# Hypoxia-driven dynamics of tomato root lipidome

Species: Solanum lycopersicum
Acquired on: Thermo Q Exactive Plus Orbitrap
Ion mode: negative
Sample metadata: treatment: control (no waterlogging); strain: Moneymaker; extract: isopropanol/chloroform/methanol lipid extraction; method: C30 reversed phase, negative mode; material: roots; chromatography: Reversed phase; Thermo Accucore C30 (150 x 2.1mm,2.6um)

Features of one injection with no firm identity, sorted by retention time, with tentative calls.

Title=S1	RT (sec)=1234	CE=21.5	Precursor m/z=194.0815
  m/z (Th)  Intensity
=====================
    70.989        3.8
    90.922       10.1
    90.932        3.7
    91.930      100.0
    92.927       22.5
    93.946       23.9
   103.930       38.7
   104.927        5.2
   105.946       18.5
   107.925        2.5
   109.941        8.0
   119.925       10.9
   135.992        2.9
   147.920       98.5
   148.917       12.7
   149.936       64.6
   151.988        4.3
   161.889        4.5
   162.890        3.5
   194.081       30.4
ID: Reads as inorganic or metal-containing ion. The spectrum may be mixed.

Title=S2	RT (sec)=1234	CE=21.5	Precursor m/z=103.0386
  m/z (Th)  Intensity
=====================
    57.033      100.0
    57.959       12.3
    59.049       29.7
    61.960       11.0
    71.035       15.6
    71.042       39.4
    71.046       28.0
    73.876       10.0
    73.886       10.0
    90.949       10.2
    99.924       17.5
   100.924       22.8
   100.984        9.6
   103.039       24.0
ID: Neutral losses: CH2O2 to 57.033. The spectrum may be mixed.

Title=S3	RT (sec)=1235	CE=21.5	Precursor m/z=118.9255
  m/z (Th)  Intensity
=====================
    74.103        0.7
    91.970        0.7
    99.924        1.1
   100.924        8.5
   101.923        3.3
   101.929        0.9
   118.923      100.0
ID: Reads as inorganic or metal-containing ion.

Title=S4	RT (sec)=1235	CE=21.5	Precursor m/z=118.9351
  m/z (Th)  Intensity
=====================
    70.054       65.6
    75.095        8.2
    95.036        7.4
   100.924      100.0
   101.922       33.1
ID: Reads as inorganic or metal-containing ion. This scan alone may not settle the call. The spectrum may be mixed.

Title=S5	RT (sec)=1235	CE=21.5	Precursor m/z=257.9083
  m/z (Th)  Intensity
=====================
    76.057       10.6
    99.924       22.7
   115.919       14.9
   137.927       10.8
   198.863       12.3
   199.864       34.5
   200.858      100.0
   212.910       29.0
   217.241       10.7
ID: Reads as inorganic or metal-containing ion. This scan alone may not settle the call.

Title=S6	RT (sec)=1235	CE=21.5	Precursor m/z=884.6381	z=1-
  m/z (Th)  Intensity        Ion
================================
    71.040       12.4
    71.045       11.9
    71.048        6.3
   194.982        4.4
   266.827        4.7
   279.233       64.0 C18H31O2-
   353.342       21.6 C23H45O2-
   393.277        4.7 C20H42O5P-
   414.707        5.0
   428.812        5.0
   511.675        5.0
   527.221        4.4
   763.806        5.3
   797.601        7.1
   884.637      100.0 C49H91NO10P- (precursor)
ID: Likely the lipid PS 43:2 (C49H92NO10P, [M-H]-). This scan alone may not settle the call.

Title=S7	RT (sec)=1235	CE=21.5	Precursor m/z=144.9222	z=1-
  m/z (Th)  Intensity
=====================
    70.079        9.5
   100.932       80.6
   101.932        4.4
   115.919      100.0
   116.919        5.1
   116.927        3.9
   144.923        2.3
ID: Reads as inorganic or metal-containing ion.

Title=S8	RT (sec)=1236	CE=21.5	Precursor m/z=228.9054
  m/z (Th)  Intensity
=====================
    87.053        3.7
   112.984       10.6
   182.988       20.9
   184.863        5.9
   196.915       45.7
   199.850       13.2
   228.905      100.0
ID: Reads as inorganic or metal-containing ion.
